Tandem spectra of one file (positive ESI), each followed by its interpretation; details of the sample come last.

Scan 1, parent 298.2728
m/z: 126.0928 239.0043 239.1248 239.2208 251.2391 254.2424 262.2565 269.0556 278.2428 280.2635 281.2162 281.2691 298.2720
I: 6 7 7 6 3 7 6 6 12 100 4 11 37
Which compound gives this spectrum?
Ion formula C18H36NO2+; adduct and structure open. A better scan would help confirm this. Retention time: 295 s.
Peak assignments: 298.2720 C18H36NO2+ precursor; 280.2635 C18H34NO+
Structure candidates for C18H35NO2 [M+H]+, most likely first: 3-dehydrosphingosine, CCCCCCCCCCCCCC=CC(=O)C(N)CO, p=11%; Cassine, CC(=O)CCCCCCCCCCC1CCC(O)C(C)N1, p=6%; none of these, p=83%

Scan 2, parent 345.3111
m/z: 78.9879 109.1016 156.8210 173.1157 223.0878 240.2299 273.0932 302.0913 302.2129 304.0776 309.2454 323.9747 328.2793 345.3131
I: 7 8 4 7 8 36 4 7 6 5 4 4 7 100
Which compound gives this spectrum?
Tentative composition C19H41N2O3+. Retention time: 275 s.

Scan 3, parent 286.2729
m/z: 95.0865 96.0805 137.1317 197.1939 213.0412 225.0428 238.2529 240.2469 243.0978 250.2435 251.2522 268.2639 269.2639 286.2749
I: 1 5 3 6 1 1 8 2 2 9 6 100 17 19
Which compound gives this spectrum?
Tentatively 1-aminoheptadec-3-ene-1,2-diol, CCCCCCCCCCCCCC=CC(O)C(N)O or a related isomer (C17H35NO2, [M+H]+). Retention time: 316 s.
Peak assignments: 286.2749 C17H36NO2+ precursor; 268.2639 C17H34NO+; 238.2529 C16H32N+; 96.0805 C6H10N+

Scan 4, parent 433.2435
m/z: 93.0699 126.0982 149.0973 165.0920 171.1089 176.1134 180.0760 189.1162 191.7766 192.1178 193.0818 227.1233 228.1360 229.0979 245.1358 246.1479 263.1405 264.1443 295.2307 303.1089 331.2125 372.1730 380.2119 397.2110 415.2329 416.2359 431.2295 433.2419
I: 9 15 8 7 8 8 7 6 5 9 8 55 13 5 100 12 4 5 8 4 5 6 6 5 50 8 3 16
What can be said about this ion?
Ion formula C21H37O9+; adduct and structure open. A better scan would help confirm this. Much of the strong signal is not assigned to this ion. Retention time: 265 s.

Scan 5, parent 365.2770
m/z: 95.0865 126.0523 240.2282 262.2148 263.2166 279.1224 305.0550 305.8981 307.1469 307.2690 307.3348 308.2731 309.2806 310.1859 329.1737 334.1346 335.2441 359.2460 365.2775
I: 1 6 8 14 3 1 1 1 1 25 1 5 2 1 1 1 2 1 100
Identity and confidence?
Ion formula C19H38N2NaO3+; adduct and structure open. A better scan would help confirm this. Retention time: 283 s.

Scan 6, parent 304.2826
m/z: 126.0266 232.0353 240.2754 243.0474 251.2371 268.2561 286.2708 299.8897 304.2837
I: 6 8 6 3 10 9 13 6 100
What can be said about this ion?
Tentative composition C17H38NO3+. A better scan would help confirm this. Retention time: 303 s.

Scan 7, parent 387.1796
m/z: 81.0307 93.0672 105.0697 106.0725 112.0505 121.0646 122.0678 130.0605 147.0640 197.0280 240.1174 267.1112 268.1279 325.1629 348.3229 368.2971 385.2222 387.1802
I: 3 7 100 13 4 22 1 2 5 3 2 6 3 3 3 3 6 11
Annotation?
Ion C22H27O6+, likely [M+H]+ of C22H26O6; structure open. A better scan would help confirm this. Retention time: 289 s.
Peak assignments: 387.1802 C22H27O6+ precursor; 147.0640 C6H11O4+; 121.0646 C8H9O+; 105.0697 C8H9+
Structure candidates for C22H26O6 [M+H]+, most likely first: Cc1ccc(C2OC3COC(c4ccc(C)cc4)OC3C(C(O)CO)O2)cc1, p=42%; Cc1ccccc1C1OC2COC(c3ccccc3C)OC2C(C(O)CO)O1, p=6%; Cc1ccc(C2OCC(C3OC(c4ccc(C)cc4)OC3C(O)CO)O2)cc1, p=3%; Cc1ccc(C2OCC(C(O)C(O)C3COC(c4ccc(C)cc4)O3)O2)cc1, p=3%; none of these, p=46%

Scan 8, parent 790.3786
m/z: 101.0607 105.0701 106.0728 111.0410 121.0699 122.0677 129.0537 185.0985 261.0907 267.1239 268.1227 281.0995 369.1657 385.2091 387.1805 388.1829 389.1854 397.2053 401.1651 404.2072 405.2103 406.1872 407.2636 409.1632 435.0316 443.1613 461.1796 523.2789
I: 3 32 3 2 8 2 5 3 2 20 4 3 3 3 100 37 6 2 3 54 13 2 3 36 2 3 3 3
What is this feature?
Tentative composition C44H56NO12+. This ion alone may not settle the call. Retention time: 291 s.
Peak assignments: 409.1632 C24H25O6+; 404.2072 C22H30NO6+; 387.1805 C22H27O6+; 267.1239 C14H19O5+; 129.0537 C6H9O3+; 105.0701 C8H9+

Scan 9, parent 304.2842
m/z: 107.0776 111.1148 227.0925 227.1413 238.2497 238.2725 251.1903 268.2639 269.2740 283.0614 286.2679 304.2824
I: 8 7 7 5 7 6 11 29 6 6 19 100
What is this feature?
Tentative composition C17H38NO3+. Retention time: 304 s.

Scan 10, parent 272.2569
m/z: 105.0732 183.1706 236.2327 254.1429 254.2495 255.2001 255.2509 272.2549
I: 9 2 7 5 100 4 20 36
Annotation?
Ion formula C16H34NO2+; adduct and structure open. A better scan would help confirm this. Retention time: 298 s.
Peak assignments: 272.2549 C16H34NO2+ precursor; 254.2495 C16H32NO+
Structure candidates for C16H33NO2 [M+H]+, most likely first: 3-dehydrohexadecasphinganine, CCCCCCCCCCCCCC(=O)C(N)CO, p=18%; none of these, p=82%

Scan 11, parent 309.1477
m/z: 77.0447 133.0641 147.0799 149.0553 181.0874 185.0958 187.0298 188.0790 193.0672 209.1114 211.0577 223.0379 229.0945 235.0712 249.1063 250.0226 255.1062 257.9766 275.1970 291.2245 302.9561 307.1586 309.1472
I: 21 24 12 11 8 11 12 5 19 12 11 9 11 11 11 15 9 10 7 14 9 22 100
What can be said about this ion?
Tentative composition C20H21O3+. A better scan would help confirm this. Much of the strong signal is not assigned to this ion. Retention time: 292 s.

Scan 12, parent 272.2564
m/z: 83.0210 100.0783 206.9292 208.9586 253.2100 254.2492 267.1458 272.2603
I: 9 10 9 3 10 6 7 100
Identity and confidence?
Tentative composition C16H34NO2+. A better scan would help confirm this. Retention time: 297 s.

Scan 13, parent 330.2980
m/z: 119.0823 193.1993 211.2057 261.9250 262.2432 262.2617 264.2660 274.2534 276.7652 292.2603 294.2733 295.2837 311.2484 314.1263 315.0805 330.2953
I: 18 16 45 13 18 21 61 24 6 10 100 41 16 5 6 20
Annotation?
Ion formula C19H40NO3+; adduct and structure open. A better scan would help confirm this. Retention time: 309 s.

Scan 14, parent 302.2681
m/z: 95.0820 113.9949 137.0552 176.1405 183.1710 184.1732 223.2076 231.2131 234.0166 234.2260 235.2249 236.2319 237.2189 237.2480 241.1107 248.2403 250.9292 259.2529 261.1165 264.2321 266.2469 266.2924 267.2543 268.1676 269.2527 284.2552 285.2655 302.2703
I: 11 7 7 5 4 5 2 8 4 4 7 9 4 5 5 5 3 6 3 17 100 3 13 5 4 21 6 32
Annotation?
Tentative composition C17H36NO3+. A better scan would help confirm this. Retention time: 279 s.
Peak assignments: 302.2703 C17H36NO3+ precursor; 266.2469 C17H32NO+
Structure candidates for C17H35NO3 [M+H]+, most likely first: 2-dodecyl-5-(hydroxymethyl)pyrrolidine-3,4-diol, CCCCCCCCCCCCC1NC(CO)C(O)C1O, p=12%; 2-(hydroxymethyl)-6-undecylpiperidine-3,4-diol, CCCCCCCCCCCC1CC(O)C(O)C(CO)N1, p=8%; 2-(1-hydroxytridecyl)pyrrolidine-3,4-diol, CCCCCCCCCCCCC(O)C1NCC(O)C1O, p=6%; 2-dodecylpiperidine-3,4,5-triol, CCCCCCCCCCCCC1NCC(O)C(O)C1O, p=4%; none of these, p=70%

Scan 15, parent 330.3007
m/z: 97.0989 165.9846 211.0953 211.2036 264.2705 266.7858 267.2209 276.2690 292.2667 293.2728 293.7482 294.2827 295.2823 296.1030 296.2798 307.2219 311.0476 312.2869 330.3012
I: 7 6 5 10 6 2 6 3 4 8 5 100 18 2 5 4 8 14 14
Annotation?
Ion formula C19H40NO3+; adduct and structure open. A better scan would help confirm this. Retention time: 310 s.

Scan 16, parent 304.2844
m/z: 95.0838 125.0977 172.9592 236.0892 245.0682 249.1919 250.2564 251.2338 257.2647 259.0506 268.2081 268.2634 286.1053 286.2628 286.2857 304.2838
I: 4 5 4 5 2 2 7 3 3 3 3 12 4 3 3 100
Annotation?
Tentative composition C17H38NO3+. Retention time: 305 s.

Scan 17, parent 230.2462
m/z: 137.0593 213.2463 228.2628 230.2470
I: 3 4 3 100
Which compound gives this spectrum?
Ion formula C14H32NO+; adduct and structure open. A better scan would help confirm this. Retention time: 302 s.

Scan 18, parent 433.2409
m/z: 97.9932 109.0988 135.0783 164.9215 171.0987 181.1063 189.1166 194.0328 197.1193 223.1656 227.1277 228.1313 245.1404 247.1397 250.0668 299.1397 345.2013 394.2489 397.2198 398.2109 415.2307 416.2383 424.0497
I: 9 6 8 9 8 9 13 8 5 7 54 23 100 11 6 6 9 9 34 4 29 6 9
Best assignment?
Tentative composition C21H37O9+. A better scan would help confirm this. Retention time: 265 s.

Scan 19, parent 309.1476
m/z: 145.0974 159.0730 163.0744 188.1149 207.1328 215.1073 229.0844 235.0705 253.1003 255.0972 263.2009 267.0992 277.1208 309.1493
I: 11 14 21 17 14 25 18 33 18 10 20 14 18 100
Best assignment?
Tentative composition C20H21O3+. A better scan would help confirm this. Retention time: 294 s.

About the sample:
Species: Homo sapiens
Mass spectrometer: maXis
Preparation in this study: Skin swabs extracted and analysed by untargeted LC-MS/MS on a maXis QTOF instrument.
Clinical group: psoriasis
Material: skin swab
Study: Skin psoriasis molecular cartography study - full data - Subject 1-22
Keywords: Skin, Psoriasis
